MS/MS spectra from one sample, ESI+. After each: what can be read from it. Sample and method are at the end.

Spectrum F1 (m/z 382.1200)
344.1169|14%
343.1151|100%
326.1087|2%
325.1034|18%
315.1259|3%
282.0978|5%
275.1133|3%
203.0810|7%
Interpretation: Formula candidates: C20H20ClF3NO+ (score 0.31, explains 75%). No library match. RT 181 s.

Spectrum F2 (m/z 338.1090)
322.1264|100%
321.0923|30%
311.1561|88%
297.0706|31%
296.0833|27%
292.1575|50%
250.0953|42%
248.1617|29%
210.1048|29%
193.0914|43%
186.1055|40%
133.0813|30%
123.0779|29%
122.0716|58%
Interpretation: Small ions: 122.0716 C6H8N3+. No confident formula. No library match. RT 182 s.

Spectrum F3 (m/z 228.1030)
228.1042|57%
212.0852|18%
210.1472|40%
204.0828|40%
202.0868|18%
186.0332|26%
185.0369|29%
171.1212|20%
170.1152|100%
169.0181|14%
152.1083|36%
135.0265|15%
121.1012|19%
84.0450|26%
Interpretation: Small ions: 84.0450 C4H6NO+. No confident formula. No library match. RT 182 s.

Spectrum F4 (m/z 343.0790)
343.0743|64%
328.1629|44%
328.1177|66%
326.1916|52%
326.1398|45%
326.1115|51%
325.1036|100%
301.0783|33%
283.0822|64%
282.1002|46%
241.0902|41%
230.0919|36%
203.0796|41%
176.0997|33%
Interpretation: No confident formula. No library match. RT 183 s.

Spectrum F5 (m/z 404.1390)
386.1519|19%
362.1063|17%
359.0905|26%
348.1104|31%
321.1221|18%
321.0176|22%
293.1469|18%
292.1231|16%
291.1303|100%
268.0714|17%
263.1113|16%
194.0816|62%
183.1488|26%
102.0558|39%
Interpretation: Small ions: 102.0558 C4H8NO2+. No confident formula. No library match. RT 184 s.

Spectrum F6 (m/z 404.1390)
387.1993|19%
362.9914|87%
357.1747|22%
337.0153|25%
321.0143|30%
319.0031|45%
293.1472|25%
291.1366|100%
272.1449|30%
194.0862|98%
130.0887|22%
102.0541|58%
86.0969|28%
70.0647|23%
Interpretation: Small ions: 86.0969 C5H12N+, 70.0647 C4H8N+. No confident formula. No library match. RT 185 s.

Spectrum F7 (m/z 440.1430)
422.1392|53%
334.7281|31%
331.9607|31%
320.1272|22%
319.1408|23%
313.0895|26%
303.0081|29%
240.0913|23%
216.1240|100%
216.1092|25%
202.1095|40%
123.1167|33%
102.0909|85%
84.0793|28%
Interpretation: Small ions: 123.1167 C9H15+. No confident formula. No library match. RT 186 s.

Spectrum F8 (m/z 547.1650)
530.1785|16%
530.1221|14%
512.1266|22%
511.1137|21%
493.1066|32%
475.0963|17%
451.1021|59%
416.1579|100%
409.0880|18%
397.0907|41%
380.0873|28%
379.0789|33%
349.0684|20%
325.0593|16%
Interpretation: Precursor loses H2O + NH3 to 512.1266. No confident formula. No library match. RT 186 s.

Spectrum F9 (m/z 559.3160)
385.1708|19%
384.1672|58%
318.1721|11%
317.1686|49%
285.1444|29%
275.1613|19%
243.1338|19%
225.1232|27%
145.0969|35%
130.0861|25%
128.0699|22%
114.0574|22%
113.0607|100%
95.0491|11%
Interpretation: Small ions: 145.0969 C6H13N2O2+, 113.0607 C6H9O2+. No confident formula. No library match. RT 190 s.

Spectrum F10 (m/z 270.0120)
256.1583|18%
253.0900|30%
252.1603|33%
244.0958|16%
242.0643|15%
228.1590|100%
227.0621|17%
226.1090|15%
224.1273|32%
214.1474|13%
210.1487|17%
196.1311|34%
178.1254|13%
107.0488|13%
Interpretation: No confident formula. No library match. RT 190 s.

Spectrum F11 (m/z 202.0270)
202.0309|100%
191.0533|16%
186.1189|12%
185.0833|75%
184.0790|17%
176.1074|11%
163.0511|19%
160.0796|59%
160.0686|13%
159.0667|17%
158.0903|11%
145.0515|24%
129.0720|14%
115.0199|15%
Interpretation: No confident formula. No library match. RT 191 s.

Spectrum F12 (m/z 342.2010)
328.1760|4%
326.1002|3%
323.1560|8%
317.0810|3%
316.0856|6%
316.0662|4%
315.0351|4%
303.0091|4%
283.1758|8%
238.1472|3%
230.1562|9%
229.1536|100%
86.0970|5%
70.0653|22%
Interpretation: Small ions: 86.0970 C5H12N+, 70.0653 C4H8N+. No confident formula. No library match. RT 193 s.

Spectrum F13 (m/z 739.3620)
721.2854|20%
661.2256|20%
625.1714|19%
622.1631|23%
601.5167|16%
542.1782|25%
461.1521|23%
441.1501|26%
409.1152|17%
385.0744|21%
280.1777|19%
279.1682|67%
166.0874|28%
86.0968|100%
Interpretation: Small ions: 166.0874 C9H12NO2+, 86.0968 C5H12N+. No confident formula. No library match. RT 193 s.

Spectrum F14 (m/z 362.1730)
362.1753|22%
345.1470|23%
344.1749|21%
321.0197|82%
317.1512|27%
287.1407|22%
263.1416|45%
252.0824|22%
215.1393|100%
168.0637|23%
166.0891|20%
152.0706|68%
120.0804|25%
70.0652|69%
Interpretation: Precursor loses NH3 to 345.1470, CH3NO to 317.1512, C2H5NO2 to 287.1407. Small ions: 120.0804 C8H10N+, 70.0652 C4H8N+. No confident formula. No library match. RT 194 s.

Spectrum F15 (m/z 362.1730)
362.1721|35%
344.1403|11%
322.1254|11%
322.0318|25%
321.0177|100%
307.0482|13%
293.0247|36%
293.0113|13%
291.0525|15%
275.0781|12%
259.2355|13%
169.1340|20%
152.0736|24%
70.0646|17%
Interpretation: Small ions: 169.1340 C9H17N2O+, 70.0646 C4H8N+. No confident formula. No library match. RT 195 s.

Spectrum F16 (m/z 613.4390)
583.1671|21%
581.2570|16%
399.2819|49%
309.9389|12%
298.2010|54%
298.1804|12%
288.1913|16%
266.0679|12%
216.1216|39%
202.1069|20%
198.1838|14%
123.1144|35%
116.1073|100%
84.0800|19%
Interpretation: Small ions: 116.1073 C6H14NO+. No confident formula. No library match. RT 196 s.

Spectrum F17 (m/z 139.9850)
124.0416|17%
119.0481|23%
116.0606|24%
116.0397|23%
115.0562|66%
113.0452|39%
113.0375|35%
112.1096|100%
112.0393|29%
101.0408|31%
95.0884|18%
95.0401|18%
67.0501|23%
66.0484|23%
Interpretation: No confident formula. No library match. RT 196 s.

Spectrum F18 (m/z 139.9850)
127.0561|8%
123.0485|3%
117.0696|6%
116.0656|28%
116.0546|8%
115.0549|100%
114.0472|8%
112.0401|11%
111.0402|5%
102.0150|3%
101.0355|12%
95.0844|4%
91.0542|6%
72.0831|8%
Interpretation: No confident formula. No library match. RT 197 s.

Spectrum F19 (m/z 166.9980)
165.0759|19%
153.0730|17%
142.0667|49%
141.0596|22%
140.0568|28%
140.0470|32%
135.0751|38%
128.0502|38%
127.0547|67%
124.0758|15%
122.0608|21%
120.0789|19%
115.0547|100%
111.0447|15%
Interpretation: No confident formula. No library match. RT 198 s.

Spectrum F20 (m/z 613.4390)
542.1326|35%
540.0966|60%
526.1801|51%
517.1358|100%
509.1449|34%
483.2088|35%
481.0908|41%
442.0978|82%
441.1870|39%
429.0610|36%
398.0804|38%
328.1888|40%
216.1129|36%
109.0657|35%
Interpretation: Small ions: 109.0657 C7H9O+. No confident formula. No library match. RT 198 s.

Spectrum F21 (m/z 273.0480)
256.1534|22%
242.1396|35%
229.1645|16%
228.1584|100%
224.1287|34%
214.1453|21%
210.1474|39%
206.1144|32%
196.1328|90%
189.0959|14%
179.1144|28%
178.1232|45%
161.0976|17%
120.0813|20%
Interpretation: No confident formula. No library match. RT 198 s.

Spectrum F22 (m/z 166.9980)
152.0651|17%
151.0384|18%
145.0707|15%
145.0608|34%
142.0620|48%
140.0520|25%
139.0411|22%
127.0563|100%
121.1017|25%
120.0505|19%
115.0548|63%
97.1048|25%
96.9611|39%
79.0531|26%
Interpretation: No confident formula. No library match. RT 198 s.

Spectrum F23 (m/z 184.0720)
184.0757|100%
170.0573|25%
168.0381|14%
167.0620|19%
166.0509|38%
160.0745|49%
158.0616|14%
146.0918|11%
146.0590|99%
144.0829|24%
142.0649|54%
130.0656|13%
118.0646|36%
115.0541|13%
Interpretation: Small ions: 130.0656 C9H8N+, 118.0646 C8H8N+, 115.0541 C9H7+. No confident formula. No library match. RT 200 s.

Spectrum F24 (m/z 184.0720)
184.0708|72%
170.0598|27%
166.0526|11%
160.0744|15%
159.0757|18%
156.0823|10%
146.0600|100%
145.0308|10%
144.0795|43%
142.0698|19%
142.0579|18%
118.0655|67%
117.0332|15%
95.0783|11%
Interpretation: Small ions: 118.0655 C8H8N+. No confident formula. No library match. RT 200 s.

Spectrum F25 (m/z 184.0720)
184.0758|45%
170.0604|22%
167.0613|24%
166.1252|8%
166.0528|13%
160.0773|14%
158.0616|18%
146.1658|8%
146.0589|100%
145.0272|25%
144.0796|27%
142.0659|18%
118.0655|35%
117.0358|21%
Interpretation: Small ions: 118.0655 C8H8N+. No confident formula. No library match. RT 201 s.

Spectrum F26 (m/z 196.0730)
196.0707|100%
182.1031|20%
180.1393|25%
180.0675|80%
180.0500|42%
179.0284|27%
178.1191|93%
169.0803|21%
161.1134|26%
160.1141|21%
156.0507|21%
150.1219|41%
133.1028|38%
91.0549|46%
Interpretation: Small ions: 91.0549 C7H7+. No confident formula. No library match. RT 201 s.

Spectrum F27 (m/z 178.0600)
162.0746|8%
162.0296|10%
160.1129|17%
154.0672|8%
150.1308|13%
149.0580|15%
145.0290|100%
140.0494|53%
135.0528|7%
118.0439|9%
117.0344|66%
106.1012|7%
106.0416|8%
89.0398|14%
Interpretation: No confident formula. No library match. RT 202 s.

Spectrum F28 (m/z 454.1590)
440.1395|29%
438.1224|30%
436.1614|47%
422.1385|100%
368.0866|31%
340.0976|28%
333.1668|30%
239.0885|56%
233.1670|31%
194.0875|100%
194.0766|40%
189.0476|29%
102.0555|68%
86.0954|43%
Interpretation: Small ions: 102.0555 C4H8NO2+. No confident formula. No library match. RT 202 s.

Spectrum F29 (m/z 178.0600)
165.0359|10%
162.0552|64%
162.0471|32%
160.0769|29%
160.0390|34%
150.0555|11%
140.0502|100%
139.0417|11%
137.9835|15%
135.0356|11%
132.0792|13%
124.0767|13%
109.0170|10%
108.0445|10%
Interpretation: Small ions: 108.0445 C6H6NO+. No confident formula. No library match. RT 202 s.

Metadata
Source: Lecanicillium psalliotae
Mass spectrometer: Xevo TQ MS
Sample metadata: medium: brown rice; strain: H35
Study: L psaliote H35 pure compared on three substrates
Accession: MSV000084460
